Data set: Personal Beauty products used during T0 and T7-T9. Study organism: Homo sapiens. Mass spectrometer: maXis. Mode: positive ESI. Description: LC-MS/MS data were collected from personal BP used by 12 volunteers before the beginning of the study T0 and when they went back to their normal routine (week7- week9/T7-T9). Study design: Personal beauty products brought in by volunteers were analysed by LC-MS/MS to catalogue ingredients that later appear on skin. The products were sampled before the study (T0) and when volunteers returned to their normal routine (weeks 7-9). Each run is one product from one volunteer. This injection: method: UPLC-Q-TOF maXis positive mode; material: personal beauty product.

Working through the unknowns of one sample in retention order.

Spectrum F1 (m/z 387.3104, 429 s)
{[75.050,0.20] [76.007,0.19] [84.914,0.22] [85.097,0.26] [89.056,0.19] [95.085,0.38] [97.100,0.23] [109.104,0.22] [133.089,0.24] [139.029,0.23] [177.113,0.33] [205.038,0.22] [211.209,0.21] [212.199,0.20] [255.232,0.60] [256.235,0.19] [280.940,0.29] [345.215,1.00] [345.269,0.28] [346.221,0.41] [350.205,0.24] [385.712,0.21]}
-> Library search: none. No formula scored well. Fragments with one fitting formula: 97.100 C7H13+.

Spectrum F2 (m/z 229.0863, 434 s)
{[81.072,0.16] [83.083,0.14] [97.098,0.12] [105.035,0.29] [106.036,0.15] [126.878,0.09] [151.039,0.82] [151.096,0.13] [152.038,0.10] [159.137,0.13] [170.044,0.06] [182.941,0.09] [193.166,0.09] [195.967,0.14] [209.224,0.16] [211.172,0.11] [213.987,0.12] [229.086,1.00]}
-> C14H13O3+; most likely C14H12O3 as [M+H]+. No structure assigned.

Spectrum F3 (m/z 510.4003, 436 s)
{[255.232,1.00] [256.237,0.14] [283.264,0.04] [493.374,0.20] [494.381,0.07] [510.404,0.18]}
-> Tentatively CCCCCCCCCCCCCC(=O)OCCOCCOCCOCCOCCOCCO or a related isomer (C26H52O8, [M+NH4]+). Likely class: Fatty Acyls.
Peak assignments: 255.232 C16H31O2+ | 493.374 C26H53O8+ (NH3 lost) | 510.404 precursor
Ranked candidates for C26H52O8 [M+NH4]+: CCCCCCCCCCCCCC(=O)OCCOCCOCCOCCOCCOCCO (0.58) | not listed (0.42)

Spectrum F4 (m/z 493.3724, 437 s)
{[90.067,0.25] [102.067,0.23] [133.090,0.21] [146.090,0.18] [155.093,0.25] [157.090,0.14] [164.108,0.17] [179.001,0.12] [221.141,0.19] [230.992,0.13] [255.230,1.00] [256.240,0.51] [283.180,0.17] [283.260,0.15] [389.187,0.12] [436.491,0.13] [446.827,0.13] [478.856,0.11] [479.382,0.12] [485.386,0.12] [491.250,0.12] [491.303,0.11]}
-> The ion is C26H53O8+. Another ion of the same compound would help confirm this.

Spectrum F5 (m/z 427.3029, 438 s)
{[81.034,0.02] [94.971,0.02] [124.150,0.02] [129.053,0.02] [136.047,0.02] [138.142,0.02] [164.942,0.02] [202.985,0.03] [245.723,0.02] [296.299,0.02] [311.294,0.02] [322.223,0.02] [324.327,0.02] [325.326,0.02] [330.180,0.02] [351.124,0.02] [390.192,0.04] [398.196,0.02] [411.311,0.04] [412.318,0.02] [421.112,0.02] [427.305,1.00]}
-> The ion is C22H44NaO6+. Another ion of the same compound would help confirm this.

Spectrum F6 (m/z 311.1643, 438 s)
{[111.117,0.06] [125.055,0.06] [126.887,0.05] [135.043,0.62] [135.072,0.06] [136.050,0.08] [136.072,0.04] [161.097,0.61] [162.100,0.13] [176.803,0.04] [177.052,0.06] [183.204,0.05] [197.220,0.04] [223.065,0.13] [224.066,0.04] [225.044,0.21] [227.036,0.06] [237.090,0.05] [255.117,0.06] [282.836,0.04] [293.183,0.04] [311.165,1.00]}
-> [M+H]+ of C20H22O3; best candidate, uncertain: Avobenzone, COc1ccc(C(=O)CC(=O)c2ccc(C(C)(C)C)cc2)cc1. Likely class: Linear 1,3-diarylpropanoids.
Peak assignments: 111.117 C8H15+ | 135.043 C8H7O2+ | 161.097 C11H13O+ | 237.090 C16H13O2+ (C4H10O lost) | 311.165 precursor
Ranked candidates for C20H22O3 [M+H]+: Avobenzone, COc1ccc(C(=O)CC(=O)c2ccc(C(C)(C)C)cc2)cc1 (0.57) | 1-(3-tert-butylphenyl)-3-(4-methoxyphenyl)propane-1,3-dione, COc1ccc(C(=O)CC(=O)c2cccc(C(C)(C)C)c2)cc1 (0.12) | not listed (0.31)

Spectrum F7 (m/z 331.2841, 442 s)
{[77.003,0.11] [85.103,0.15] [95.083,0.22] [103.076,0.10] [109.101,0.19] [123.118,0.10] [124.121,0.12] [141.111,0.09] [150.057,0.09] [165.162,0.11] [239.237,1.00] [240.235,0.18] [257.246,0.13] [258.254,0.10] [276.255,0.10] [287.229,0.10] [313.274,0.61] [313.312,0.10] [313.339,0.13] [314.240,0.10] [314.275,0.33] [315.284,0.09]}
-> Tentatively the lipid MG 16:0 (C19H38O4, [M+H]+).
Peak assignments: 103.076 C5H11O2+ | 109.101 C8H13+ | 123.118 C9H15+ | 239.237 C16H31O+ (C3H8O3 lost) | 257.246 C16H33O2+ (C3H6O2 lost) | 313.274 C19H37O3+ (H2O lost)

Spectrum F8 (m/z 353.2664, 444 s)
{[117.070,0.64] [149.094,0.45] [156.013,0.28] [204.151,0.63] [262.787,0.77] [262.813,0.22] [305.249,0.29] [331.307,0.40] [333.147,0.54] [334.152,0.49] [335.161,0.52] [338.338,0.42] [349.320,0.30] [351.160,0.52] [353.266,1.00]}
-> The ion is C19H38NaO4+. Another ion of the same compound would help confirm this. Much of the strong signal is not assigned to this ion.

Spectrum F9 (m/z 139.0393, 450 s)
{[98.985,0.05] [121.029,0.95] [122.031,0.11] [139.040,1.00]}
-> C7H7O3+; most likely C7H6O3 as [M+H]+. No structure assigned. A better scan would help confirm this.
Peak assignments: 121.029 C7H5O2+ (H2O lost) | 139.040 precursor
Ranked candidates for C7H6O3 [M+H]+: Salicylic acid, O=C(O)c1ccccc1O (0.46) | 4-Hydroxybenzoic acid, O=C(O)c1ccc(O)cc1 (0.08) | not listed (0.46)

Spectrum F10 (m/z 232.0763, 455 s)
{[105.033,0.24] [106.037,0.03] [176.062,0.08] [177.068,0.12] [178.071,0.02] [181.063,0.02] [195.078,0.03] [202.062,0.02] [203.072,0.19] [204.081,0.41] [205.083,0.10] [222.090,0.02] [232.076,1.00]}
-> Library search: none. Candidate ion formulas, none certain: C16H10NO+ (score 0.88, explains 58%). Top candidate: [M+H]+ of C16H9NO. If C16H10NO+: fragments: 204.081 C15H10N+, 177.068 C14H9+, 105.033 C7H5O+. Neutral losses: CO to 204.081.

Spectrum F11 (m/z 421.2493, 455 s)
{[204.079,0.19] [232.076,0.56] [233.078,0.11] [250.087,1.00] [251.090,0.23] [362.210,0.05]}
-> Best ion formula, uncertain: C26H33N2O3+. A better scan would help confirm this.
Peak assignments: 204.079 C15H10N+ | 232.076 C16H10NO+ | 250.087 C16H12NO2+ | 362.210 C24H28NO2+ (C2H5NO lost)

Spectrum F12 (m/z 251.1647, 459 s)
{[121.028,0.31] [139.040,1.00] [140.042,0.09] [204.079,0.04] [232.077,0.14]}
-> [M+H]+ of C15H22O3; best candidate, uncertain: Octylparaben, CCCCCCCCOC(=O)c1ccc(O)cc1. Likely class: Benzene and substituted derivatives.
Peak assignments: 121.028 C7H5O2+ | 139.040 C7H7O3+
Ranked candidates for C15H22O3 [M+H]+: Octylparaben, CCCCCCCCOC(=O)c1ccc(O)cc1 (0.57) | 2-Ethylhexyl salicylate, CCCCC(CC)COC(=O)c1ccccc1O (0.24) | 6-methylheptyl 4-hydroxybenzoate, CC(C)CCCCCOC(=O)c1ccc(O)cc1 (0.05) | not listed (0.14)

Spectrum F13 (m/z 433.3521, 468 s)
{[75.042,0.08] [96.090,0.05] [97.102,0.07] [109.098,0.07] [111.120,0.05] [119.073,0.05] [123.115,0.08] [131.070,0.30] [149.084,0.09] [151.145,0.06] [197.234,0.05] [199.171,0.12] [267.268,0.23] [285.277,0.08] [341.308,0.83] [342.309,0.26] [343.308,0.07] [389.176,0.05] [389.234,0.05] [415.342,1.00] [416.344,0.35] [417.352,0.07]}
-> Best ion formula, uncertain: C24H49O6+. A better scan would help confirm this.

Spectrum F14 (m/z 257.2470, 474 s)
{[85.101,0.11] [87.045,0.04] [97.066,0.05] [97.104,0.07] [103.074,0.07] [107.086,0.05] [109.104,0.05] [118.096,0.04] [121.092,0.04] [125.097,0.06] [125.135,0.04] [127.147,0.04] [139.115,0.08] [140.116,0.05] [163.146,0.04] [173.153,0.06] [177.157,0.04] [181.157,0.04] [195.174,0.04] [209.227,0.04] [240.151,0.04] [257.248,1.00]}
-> The ion is C16H33O2+.

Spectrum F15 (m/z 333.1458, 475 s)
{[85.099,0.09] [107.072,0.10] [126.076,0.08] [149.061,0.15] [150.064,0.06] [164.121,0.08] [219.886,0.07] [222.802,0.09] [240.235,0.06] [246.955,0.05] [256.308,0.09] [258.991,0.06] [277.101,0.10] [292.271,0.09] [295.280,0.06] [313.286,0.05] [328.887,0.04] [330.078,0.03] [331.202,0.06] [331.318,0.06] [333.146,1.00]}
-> The ion is C20H22NaO3+. Another ion of the same compound would help confirm this.

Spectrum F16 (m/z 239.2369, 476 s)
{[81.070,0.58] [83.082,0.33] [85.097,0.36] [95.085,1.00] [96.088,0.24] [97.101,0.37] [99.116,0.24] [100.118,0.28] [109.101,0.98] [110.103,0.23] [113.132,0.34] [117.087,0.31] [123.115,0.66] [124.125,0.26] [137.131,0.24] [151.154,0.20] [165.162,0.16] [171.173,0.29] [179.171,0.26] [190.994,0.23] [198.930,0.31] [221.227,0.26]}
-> C16H31O+; most likely C16H30O as [M+H]+. No structure assigned.
Peak assignments: 81.070 C6H9+ | 95.085 C7H11+ | 97.101 C7H13+ | 99.116 C7H15+ | 109.101 C8H13+ | 113.132 C8H17+ | 123.115 C9H15+ | 171.173 C11H23O+ (C5H8 lost) | 221.227 C16H29+ (H2O lost)

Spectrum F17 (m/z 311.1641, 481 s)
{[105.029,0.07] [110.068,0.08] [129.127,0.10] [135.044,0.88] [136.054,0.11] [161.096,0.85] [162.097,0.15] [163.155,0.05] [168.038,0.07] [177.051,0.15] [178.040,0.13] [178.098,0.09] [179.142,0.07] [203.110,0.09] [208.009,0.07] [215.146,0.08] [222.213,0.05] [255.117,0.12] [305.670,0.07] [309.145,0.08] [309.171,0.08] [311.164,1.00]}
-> Likely Avobenzone, COc1ccc(C(=O)CC(=O)c2ccc(C(C)(C)C)cc2)cc1 (C20H22O3, [M+H]+). Likely class: Linear 1,3-diarylpropanoids.
Peak assignments: 129.127 C8H17O+ | 135.044 C8H7O2+ methylenedioxybenzyl or methoxybenzoyl | 161.096 C11H13O+ (*C(=O)c1ccc(C(C)(C)C)cc1) | 179.142 C12H19O+ | 311.164 precursor
Ranked candidates for C20H22O3 [M+H]+: Avobenzone, COc1ccc(C(=O)CC(=O)c2ccc(C(C)(C)C)cc2)cc1 (0.74) | not listed (0.26)

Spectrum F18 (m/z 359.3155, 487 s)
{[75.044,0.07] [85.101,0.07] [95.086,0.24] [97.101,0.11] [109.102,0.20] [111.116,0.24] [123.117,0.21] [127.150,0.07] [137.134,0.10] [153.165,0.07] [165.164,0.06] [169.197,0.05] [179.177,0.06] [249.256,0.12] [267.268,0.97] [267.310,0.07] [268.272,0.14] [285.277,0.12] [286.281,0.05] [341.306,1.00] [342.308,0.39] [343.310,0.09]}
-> Tentatively the lipid MG 18:0 (C21H42O4, [M+H]+).
Peak assignments: 75.044 C3H7O2+ | 85.101 C6H13+ | 95.086 C7H11+ | 97.101 C7H13+ | 109.102 C8H13+ | 111.116 C8H15+ | 123.117 C9H15+ | 153.165 C11H21+ | 165.164 C12H21+ | 249.256 C18H33+ | 267.268 C18H35O+ (C3H8O3 lost) | 285.277 C18H37O2+ (C3H6O2 lost) | 341.306 C21H41O3+ (H2O lost)

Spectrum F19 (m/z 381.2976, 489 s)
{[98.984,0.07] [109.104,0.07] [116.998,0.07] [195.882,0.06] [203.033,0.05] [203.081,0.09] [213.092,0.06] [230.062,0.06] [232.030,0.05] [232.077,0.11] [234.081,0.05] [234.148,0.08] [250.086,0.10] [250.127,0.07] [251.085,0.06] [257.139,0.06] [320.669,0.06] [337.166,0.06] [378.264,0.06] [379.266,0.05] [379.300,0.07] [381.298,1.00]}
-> Best ion formula, uncertain: C21H42NaO4+. Another ion of the same compound would help confirm this.

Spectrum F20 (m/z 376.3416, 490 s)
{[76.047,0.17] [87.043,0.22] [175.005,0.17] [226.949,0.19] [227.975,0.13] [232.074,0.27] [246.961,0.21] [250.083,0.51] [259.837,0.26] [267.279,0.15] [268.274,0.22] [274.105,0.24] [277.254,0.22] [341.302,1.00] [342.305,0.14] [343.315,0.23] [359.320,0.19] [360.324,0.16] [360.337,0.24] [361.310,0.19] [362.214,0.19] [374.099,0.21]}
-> Best ion formula, uncertain: C21H46NO4+. Much of the strong signal is not assigned to this ion.

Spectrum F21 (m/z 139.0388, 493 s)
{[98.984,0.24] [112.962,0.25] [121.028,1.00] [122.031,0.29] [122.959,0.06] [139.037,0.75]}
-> C7H7O3+; most likely C7H6O3 as [M+H]+. No structure assigned. A better scan would help confirm this.
Peak assignments: 121.028 C7H5O2+ (H2O lost) | 139.037 precursor
Ranked candidates for C7H6O3 [M+H]+: Salicylic acid, O=C(O)c1ccccc1O (0.42) | 4-Hydroxybenzoic acid, O=C(O)c1ccc(O)cc1 (0.07) | not listed (0.51)

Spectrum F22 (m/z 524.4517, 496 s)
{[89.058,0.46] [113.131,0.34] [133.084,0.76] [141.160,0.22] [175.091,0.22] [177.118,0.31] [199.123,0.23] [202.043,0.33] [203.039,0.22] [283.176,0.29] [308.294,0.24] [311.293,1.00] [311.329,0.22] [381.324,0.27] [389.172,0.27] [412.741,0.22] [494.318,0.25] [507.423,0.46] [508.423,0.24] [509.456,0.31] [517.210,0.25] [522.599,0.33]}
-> The ion is C28H62NO7+. A better scan would help confirm this. Much of the strong signal is not assigned to this ion.
